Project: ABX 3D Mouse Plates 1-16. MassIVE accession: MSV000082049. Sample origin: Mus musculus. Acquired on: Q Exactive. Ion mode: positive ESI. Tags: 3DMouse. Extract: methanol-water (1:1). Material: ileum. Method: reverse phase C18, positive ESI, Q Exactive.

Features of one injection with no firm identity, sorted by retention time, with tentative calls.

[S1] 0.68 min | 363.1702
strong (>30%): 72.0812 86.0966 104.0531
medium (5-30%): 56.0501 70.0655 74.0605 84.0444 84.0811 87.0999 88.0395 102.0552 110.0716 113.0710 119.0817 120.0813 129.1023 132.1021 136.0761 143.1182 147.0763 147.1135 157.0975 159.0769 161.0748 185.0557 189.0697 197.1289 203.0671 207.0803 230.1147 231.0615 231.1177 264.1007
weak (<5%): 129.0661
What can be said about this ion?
C14H27N4O5S+; most likely C14H26N4O5S as [M+H]+. No structure assigned.
Annotated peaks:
- 56.0501 = C3H6N+
- 70.0655 = C4H8N+
- 72.0812 = C4H10N+
- 74.0605 = C3H8NO+
- 84.0444 = C4H6NO+
- 84.0811 = C5H10N+
- 86.0966 = C5H12N+
- 88.0395 = C3H6NO2+
- 102.0552 = C4H8NO2+
- 104.0531 = C4H10NS+
- 110.0716 = C5H8N3+
- 113.0710 = C5H9N2O+
- 119.0817 = C4H11N2O2+
- 120.0813 = C8H10N+
- 129.0661 = C5H9N2O2+
- 129.1023 = C6H13N2O+
- 132.1021 = C6H14NO2+
- 136.0761 = C8H10NO+
- 143.1182 = C7H15N2O+
- 147.0763 = C5H11N2O3+
- 147.1135 = C6H15N2O2+
- 157.0975 = C7H13N2O2+
- 159.0769 = C6H11N2O3+
- 161.0748 = C6H13N2OS+
- 185.0557 = C7H9N2O4+
- 189.0697 = C7H13N2O2S+
- 197.1289 = C10H17N2O2+
- 203.0671 = C7H11N2O5+
- 207.0803 = C7H15N2O3S+
- 230.1147 = C9H16N3O4+
- 264.1007 = C9H18N3O4S+

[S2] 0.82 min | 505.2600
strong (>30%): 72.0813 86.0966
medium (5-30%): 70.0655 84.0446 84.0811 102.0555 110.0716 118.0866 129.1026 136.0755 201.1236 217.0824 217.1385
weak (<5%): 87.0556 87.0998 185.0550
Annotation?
Small ions: 129.1026 C6H13N2O+, 118.0866 C5H12NO2+, 110.0716 C5H8N3+, 102.0555 C4H8NO2+, 86.0966 C5H12N+, 84.0811 C5H10N+, 84.0446 C4H6NO+, 72.0813 C4H10N+, 70.0655 C4H8N+. Possible markers: 86.0966 (leucine or isoleucine immonium), 70.0655 (proline immonium).

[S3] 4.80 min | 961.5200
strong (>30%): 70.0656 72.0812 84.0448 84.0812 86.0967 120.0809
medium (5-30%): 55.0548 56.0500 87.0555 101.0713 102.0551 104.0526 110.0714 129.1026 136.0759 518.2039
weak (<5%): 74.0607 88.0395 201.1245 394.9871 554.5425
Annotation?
Small ions: 136.0759 C8H10NO+, 129.1026 C6H13N2O+, 120.0809 C8H10N+, 110.0714 C5H8N3+, 102.0551 C4H8NO2+, 101.0713 C4H9N2O+, 87.0555 C3H7N2O+, 86.0967 C5H12N+, 84.0812 C5H10N+, 84.0448 C4H6NO+, 72.0812 C4H10N+, 70.0656 C4H8N+, 56.0500 C3H6N+, 55.0548 C4H7+. Possible markers: 136.0759 (tyrosine immonium), 120.0809 (phenylalanine immonium), 110.0714 (histidine immonium).

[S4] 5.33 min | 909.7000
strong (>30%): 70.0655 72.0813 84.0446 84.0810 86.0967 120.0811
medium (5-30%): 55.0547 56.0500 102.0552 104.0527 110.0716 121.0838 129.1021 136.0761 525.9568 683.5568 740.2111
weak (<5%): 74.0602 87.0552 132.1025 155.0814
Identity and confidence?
Small ions: 136.0761 C8H10NO+, 120.0811 C8H10N+, 110.0716 C5H8N3+, 102.0552 C4H8NO2+, 86.0967 C5H12N+, 84.0810 C5H10N+, 84.0446 C4H6NO+, 72.0813 C4H10N+, 70.0655 C4H8N+, 56.0500 C3H6N+, 55.0547 C4H7+. Possible markers: 136.0761 (tyrosine immonium), 120.0811 (phenylalanine immonium), 86.0967 (leucine or isoleucine immonium).

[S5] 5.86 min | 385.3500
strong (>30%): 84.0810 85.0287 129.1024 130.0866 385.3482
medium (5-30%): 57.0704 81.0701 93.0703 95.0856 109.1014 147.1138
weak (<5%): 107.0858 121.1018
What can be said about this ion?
Small ions: 130.0866 C6H12NO2+, 129.1024 C6H13N2O+, 109.1014 C8H13+, 95.0856 C7H11+, 93.0703 C7H9+, 85.0287 C4H5O2+, 84.0810 C5H10N+, 81.0701 C6H9+, 57.0704 C4H9+. Possible markers: 84.0810 (lysine or pipecolate immonium).
